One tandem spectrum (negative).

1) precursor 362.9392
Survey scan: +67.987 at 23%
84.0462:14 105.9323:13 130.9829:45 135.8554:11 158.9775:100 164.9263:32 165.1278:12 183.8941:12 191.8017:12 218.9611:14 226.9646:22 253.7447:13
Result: Likely inorganic or metal-containing ion. Estimated probability 0.80. RT 847 s. Energy setting: 35.

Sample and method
MS platform: Obitrap ID-X Tribrid
Method: HILIC, negative ESI, metabolomics
Run type: pooled QC
Run details: material: Bone
Dataset: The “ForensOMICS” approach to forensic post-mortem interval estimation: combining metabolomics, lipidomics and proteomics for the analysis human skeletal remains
